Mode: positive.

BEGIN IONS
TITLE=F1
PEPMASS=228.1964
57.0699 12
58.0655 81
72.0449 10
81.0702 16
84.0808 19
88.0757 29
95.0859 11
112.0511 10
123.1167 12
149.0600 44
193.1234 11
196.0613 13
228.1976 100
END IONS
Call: C13H26NO2+; most likely C13H25NO2 as [M+H]+. No structure assigned. Retention 11.9 min.
Fragment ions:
57.0699 C4H9+ (loss of C9H17NO2)
58.0655 C3H8N+ (loss of C10H18O2)
72.0449 C3H6NO+ (loss of C10H20O)
81.0702 C6H9+ (loss of C7H17NO2)
84.0808 C5H10N+ (loss of C8H16O2)
88.0757 C4H10NO+ (loss of C9H16O)
95.0859 C7H11+ (loss of C6H15NO2)
123.1167 C9H15+ (loss of C4H11NO2)
228.1976 C13H26NO2+ precursor

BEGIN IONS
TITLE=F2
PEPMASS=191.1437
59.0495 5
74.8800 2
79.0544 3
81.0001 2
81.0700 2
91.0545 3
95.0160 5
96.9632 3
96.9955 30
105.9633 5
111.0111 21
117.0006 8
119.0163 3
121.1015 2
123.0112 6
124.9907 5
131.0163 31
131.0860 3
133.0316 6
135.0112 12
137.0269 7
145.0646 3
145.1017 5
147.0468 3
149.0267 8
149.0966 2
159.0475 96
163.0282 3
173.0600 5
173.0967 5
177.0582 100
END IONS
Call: Ion formula probably C13H19O+. Much of the strong signal is not assigned to this ion. Retention 11.8 min.

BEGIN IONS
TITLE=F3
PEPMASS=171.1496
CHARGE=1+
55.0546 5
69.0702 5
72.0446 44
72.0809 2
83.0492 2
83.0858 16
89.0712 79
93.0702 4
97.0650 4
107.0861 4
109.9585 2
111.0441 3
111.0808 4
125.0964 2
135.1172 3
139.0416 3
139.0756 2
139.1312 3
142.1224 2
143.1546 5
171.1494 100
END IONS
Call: Tentatively 3-Cyclohexyl-1,1-dimethylurea, CN(C)C(=O)NC1CCCCC1 (C9H18N2O, [M+H]+). Retention 11.8 min.
Ranked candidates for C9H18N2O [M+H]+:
3-Cyclohexyl-1,1-dimethylurea, CN(C)C(=O)NC1CCCCC1 0.63
not listed 0.37
Fragment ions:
55.0546 C4H7+ (loss of C5H12N2O)
69.0702 C5H9+ (loss of C4H10N2O)
72.0446 C3H6NO+ (loss of C6H13N)
83.0858 C6H11+ (loss of C3H8N2O)
89.0712 C3H9N2O+ (loss of C6H10)
93.0702 C7H9+ (loss of C2H10N2O)
97.0650 C6H9O+ (loss of C3H10N2)
107.0861 C8H11+ (loss of CH8N2O)
111.0808 C7H11O+ (loss of C2H8N2)
143.1546 C8H19N2+ (loss of CO)
171.1494 C9H19N2O+ precursor

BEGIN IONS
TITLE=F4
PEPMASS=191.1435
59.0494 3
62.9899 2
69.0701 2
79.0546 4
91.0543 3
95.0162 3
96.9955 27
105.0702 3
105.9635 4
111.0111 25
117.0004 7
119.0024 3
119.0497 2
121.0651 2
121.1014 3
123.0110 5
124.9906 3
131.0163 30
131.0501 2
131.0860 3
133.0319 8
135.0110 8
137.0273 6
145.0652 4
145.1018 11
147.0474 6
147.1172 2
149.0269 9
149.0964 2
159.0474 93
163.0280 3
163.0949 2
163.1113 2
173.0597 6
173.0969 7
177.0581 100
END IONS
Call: Ion formula probably C13H19O+. Much of the strong signal is not assigned to this ion. Retention 11.9 min.

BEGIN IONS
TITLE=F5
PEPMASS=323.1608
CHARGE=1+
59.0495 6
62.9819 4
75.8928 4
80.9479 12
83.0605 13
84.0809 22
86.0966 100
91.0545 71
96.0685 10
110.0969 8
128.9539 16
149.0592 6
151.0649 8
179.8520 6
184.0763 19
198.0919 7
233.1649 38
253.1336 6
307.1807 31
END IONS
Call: C16H23N2O5+; most likely C16H22N2O5 as [M+H]+. No structure assigned. Retention 11.9 min.
Fragment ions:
59.0495 C3H7O+
83.0605 C4H7N2+
84.0809 C5H10N+
86.0966 C5H12N+
91.0545 C7H7+
110.0969 C7H12N+
149.0592 C9H9O2+ (loss of C7H14N2O3)
198.0919 C13H12NO+ (loss of C3H11NO4)
233.1649 C14H21N2O+ (loss of C2H2O4)

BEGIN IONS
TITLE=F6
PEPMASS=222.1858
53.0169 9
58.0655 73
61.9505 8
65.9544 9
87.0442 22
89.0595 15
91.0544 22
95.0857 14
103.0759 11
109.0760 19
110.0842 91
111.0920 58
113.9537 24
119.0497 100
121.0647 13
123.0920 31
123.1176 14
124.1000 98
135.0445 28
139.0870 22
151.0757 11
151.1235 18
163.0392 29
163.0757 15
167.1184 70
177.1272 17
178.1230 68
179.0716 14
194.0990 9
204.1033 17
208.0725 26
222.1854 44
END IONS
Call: C14H24NO+; most likely C14H23NO as [M+H]+. No structure assigned. Retention 11.8 min.

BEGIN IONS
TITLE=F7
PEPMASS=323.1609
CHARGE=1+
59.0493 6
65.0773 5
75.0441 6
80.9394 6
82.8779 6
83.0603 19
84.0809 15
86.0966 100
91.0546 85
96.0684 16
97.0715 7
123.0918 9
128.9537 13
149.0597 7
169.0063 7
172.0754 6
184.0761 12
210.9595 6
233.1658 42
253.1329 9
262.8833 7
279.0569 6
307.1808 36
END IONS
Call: C16H23N2O5+; most likely C16H22N2O5 as [M+H]+. No structure assigned. A better scan would help confirm this. Retention 11.7 min.
Fragment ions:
59.0493 C3H7O+
75.0441 C3H7O2+
83.0603 C4H7N2+
84.0809 C5H10N+
86.0966 C5H12N+
91.0546 C7H7+
123.0918 C7H11N2+
149.0597 C9H9O2+ (loss of C7H14N2O3)
172.0754 C11H10NO+ (loss of C5H13NO4)
233.1658 C14H21N2O+ (loss of C2H2O4)

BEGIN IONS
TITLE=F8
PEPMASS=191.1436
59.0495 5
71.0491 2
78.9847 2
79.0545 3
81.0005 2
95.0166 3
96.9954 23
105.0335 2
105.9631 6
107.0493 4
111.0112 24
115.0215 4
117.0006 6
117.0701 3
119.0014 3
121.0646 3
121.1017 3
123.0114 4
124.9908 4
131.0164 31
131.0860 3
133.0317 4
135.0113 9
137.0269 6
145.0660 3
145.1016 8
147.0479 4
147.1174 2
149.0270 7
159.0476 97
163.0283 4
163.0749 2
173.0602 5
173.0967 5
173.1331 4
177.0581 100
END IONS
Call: Ion formula probably C13H19O+. Much of the strong signal is not assigned to this ion. Retention 11.9 min.

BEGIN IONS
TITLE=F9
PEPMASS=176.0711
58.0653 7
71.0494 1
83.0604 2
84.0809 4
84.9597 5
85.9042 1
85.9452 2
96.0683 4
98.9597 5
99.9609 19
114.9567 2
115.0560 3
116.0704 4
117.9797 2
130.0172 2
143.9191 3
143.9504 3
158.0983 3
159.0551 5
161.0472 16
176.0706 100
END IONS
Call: Ion formula probably C10H10NO2+. This spectrum alone may not be enough to confirm it. Retention 11.8 min.

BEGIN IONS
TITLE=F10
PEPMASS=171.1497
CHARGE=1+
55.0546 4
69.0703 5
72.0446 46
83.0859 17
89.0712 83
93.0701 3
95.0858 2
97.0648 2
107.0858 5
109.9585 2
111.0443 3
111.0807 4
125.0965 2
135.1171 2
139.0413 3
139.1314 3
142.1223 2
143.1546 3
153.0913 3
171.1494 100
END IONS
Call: Tentatively 3-Cyclohexyl-1,1-dimethylurea, CN(C)C(=O)NC1CCCCC1 (C9H18N2O, [M+H]+). Retention 11.8 min.
Ranked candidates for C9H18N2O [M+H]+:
3-Cyclohexyl-1,1-dimethylurea, CN(C)C(=O)NC1CCCCC1 0.64
not listed 0.36
Fragment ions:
55.0546 C4H7+ (loss of C5H12N2O)
69.0703 C5H9+ (loss of C4H10N2O)
72.0446 C3H6NO+ (loss of C6H13N)
83.0859 C6H11+ (loss of C3H8N2O)
89.0712 C3H9N2O+ (loss of C6H10)
93.0701 C7H9+ (loss of C2H10N2O)
107.0858 C8H11+ (loss of CH8N2O)
111.0807 C7H11O+ (loss of C2H8N2)
171.1494 C9H19N2O+ precursor

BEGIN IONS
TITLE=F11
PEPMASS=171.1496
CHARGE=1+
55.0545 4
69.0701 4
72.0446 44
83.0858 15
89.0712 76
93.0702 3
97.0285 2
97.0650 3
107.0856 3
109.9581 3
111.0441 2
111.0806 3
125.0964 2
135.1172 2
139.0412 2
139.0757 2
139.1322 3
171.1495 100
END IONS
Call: Tentatively 3-Cyclohexyl-1,1-dimethylurea, CN(C)C(=O)NC1CCCCC1 (C9H18N2O, [M+H]+). Retention 11.9 min.
Ranked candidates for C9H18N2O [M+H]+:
3-Cyclohexyl-1,1-dimethylurea, CN(C)C(=O)NC1CCCCC1 0.64
not listed 0.36
Fragment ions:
55.0545 C4H7+ (loss of C5H12N2O)
69.0701 C5H9+ (loss of C4H10N2O)
72.0446 C3H6NO+ (loss of C6H13N)
83.0858 C6H11+ (loss of C3H8N2O)
89.0712 C3H9N2O+ (loss of C6H10)
107.0856 C8H11+ (loss of CH8N2O)
171.1495 C9H19N2O+ precursor

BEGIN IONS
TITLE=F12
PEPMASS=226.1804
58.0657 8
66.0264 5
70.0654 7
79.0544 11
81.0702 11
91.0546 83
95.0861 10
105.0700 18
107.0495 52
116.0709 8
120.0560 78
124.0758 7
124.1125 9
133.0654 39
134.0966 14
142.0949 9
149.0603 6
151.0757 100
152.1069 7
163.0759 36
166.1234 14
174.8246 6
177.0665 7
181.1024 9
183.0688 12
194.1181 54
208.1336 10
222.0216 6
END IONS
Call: Ion formula probably C13H24NO2+. This spectrum alone may not be enough to confirm it. Retention 11.8 min.

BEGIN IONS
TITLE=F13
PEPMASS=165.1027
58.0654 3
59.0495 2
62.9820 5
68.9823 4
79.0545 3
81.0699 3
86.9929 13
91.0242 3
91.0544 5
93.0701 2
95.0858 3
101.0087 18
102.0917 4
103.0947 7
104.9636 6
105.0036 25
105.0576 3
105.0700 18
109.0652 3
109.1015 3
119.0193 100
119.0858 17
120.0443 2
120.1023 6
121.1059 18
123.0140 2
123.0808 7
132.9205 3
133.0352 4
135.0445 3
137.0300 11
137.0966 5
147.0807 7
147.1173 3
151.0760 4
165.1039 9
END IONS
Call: The ion is C9H13N2O+. A better scan would help confirm this. Retention 11.8 min.

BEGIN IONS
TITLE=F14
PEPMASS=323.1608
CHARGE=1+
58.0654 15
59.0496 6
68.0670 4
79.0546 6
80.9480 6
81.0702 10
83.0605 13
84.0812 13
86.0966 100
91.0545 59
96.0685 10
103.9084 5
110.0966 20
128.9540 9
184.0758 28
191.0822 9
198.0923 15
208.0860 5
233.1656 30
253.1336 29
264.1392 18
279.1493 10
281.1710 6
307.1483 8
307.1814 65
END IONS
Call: C16H23N2O5+; most likely C16H22N2O5 as [M+H]+. No structure assigned. A better scan would help confirm this. Retention 11.9 min.
Fragment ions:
58.0654 C3H8N+
59.0496 C3H7O+
79.0546 C6H7+
81.0702 C6H9+
83.0605 C4H7N2+
84.0812 C5H10N+
86.0966 C5H12N+
91.0545 C7H7+
110.0966 C7H12N+
191.0822 C10H11N2O2+ (loss of C6H12O3)
198.0923 C13H12NO+ (loss of C3H11NO4)
233.1656 C14H21N2O+ (loss of C2H2O4)

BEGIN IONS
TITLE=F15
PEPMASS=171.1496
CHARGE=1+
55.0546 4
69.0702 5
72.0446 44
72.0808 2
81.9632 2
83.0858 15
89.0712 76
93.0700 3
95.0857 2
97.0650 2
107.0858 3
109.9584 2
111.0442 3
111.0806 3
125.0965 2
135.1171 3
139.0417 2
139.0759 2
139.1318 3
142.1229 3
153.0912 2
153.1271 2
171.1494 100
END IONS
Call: Tentatively 3-Cyclohexyl-1,1-dimethylurea, CN(C)C(=O)NC1CCCCC1 (C9H18N2O, [M+H]+). Retention 11.9 min.
Ranked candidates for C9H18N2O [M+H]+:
3-Cyclohexyl-1,1-dimethylurea, CN(C)C(=O)NC1CCCCC1 0.64
not listed 0.36
Fragment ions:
55.0546 C4H7+ (loss of C5H12N2O)
69.0702 C5H9+ (loss of C4H10N2O)
72.0446 C3H6NO+ (loss of C6H13N)
83.0858 C6H11+ (loss of C3H8N2O)
89.0712 C3H9N2O+ (loss of C6H10)
93.0700 C7H9+ (loss of C2H10N2O)
111.0806 C7H11O+ (loss of C2H8N2)
171.1494 C9H19N2O+ precursor

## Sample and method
MS platform: Q Exactive
Preparation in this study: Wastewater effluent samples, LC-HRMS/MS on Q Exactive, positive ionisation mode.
Material: wastewater effluent
Method: positive mode LC-MS/MS Q Exactive
Title: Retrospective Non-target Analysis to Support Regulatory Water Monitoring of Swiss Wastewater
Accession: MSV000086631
